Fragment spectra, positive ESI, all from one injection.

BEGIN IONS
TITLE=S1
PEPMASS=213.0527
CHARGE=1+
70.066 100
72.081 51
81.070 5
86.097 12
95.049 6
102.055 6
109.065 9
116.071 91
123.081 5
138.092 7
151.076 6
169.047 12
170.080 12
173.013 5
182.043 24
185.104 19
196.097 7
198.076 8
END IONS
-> Low-mass fragments fit 116.071 C5H10NO2+, 109.065 C7H9O+, 102.055 C4H8NO2+, 95.049 C6H7O+, 72.081 C4H10N+, 70.066 C4H8N+. Observed at 30 s.

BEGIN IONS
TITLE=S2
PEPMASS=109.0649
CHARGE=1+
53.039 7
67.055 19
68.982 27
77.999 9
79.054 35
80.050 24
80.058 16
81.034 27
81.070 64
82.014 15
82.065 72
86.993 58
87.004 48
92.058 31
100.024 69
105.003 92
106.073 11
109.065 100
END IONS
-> Ion formula C7H9O+; adduct and structure open. Possibly formed in the source. Much of the strong signal is not assigned to this ion. Observed at 56 s.

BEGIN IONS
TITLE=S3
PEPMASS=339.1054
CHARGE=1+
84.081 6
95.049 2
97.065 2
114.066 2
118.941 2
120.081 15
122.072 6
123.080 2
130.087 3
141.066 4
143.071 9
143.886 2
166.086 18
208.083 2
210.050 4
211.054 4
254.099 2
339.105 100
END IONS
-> Low-mass fragments fit 143.071 C7H11O3+, 141.066 C6H9N2O2+, 130.087 C6H12NO2+, 122.072 C6H8N3+, 120.081 C8H10N+, 114.066 C4H8N3O+, 97.065 C6H9O+, 95.049 C6H7O+, 84.081 C5H10N+. Observed at 34 s.

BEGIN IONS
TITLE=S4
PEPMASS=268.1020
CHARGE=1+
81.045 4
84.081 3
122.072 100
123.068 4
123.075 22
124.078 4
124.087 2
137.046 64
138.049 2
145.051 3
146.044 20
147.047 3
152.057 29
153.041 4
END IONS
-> No annotation. Observed at 24 s.

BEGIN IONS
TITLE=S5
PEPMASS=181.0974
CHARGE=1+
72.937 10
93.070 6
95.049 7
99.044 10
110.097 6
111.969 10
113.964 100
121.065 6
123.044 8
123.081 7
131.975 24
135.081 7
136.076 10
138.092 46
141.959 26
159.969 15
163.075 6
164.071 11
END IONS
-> Ion formula C9H13N2O2+; adduct and structure open. Much of the strong signal is not assigned to this ion. Observed at 47 s.

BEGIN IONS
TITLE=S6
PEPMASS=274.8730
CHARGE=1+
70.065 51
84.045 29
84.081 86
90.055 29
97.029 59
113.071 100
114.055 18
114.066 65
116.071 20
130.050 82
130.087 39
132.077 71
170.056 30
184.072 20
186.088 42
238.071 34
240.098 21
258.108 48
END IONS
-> Low-mass fragments fit 70.065 C4H8N+. Observed at 15 s.

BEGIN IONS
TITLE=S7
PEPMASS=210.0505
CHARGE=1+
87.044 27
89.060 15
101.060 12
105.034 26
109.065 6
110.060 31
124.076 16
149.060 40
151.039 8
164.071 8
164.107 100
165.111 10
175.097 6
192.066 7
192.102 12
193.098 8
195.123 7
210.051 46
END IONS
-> Low-mass fragments fit 110.060 C6H8NO+, 89.060 C4H9O2+, 87.044 C4H7O2+. Observed at 33 s.

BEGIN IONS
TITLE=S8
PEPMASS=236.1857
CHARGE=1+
63.995 4
72.081 5 C4H10N+ (C7H16O4 lost)
86.097 8 C5H12N+ (C6H14O4 lost)
87.044 100 C4H7O2+ (C7H19NO2 lost)
89.967 4
90.977 14
95.049 6 C6H7O+ (C5H19NO3 lost)
95.086 5 C7H11+ (C4H15NO4 lost)
99.044 6 C5H7O2+ (C6H19NO2 lost)
120.081 7 C8H10N+ (C3H16O4 lost)
122.061 15
126.128 8 C8H16N+ (C3H10O4 lost)
131.071 6
155.107 12 C9H15O2+ (C2H11NO2 lost)
166.087 8
177.055 6
180.935 5
192.103 5
END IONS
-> Tentative composition C11H26NO4+. Estimated probability 0.81. Observed at 86 s.

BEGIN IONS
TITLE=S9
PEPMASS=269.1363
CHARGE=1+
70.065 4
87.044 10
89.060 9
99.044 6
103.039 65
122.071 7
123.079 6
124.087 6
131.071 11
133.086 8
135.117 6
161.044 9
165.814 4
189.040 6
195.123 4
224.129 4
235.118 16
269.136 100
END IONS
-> Ranked ion formulas (unconfirmed): C10H17N6O3+ (score 0.11, explains 67%). Low-mass fragments fit 133.086 C6H13O3+, 131.071 C6H11O3+, 124.087 C6H10N3+, 122.071 C6H8N3+, 103.039 C4H7O3+, 99.044 C5H7O2+, 89.060 C4H9O2+, 87.044 C4H7O2+, 70.065 C4H8N+. Observed at 57 s.

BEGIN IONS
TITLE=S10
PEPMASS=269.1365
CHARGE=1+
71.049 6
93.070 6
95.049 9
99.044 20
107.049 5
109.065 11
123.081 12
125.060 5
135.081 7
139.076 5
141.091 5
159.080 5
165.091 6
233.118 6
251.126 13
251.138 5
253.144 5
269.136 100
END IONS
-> Precursor loses H2O to 251.126. Low-mass fragments fit 141.091 C8H13O2+, 109.065 C7H9O+, 107.049 C7H7O+, 99.044 C5H7O2+, 95.049 C6H7O+, 93.070 C7H9+, 71.049 C4H7O+. Observed at 125 s.

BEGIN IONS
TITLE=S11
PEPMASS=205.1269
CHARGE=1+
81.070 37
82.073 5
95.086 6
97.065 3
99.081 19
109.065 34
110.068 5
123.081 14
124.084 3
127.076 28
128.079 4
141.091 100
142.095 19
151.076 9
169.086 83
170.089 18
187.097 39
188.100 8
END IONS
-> Likely formula C9H14O4 ([M+NH4]+, ion C9H18NO4+). The selected precursor is its M+1 isotope peak. Estimated probability 0.92. Observed at 55 s.

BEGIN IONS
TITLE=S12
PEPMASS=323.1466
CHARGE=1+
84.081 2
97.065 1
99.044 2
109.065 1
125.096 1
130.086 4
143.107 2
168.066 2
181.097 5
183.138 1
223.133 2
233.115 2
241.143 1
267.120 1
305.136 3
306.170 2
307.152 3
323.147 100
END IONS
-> Precursor loses H2O to 305.136. Low-mass fragments fit 143.107 C8H15O2+, 130.086 C6H12NO2+, 125.096 C8H13O+, 109.065 C7H9O+, 99.044 C5H7O2+, 97.065 C6H9O+, 84.081 C5H10N+. Observed at 133 s.

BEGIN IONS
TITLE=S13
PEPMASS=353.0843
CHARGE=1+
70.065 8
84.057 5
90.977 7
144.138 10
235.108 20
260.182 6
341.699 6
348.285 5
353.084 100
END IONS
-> Low-mass fragments fit 144.138 C8H18NO+, 70.065 C4H8N+. Observed at 83 s.

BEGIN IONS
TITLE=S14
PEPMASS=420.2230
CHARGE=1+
57.034 8 C3H5O+
69.034 5 C4H5O+
73.029 8 C3H5O2+
85.029 35 C4H5O2+
87.044 6 C4H7O2+
91.054 100 C7H7+
92.058 6
97.029 49 C5H5O2+
107.049 5 C7H7O+
115.039 24 C5H7O3+
122.071 44
123.079 7
124.087 8
127.039 16 C6H7O3+
133.050 16 C5H9O4+
145.050 16 C6H9O4+
150.076 7 C5H12NO4+
213.113 9 C11H17O4+
END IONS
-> Likely formula C19H30O9 ([M+NH4]+, ion C19H34NO9+). Estimated probability 0.89. Observed at 132 s.

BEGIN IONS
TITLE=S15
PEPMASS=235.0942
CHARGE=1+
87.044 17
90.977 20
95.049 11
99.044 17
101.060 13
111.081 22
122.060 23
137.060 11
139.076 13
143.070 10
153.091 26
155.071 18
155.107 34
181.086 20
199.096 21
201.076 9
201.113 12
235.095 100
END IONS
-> Low-mass fragments fit 155.107 C9H15O2+, 155.071 C8H11O3+, 143.070 C7H11O3+, 139.076 C8H11O2+, 137.060 C8H9O2+, 111.081 C7H11O+, 101.060 C5H9O2+, 99.044 C5H7O2+, 95.049 C6H7O+, 87.044 C4H7O2+. Observed at 89 s.

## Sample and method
Organism: Homo sapiens
Acquired on: Q Exactive
Study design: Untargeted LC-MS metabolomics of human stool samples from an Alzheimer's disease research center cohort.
Material: stool
Data set: U19 Stanford ADRC Samples
MassIVE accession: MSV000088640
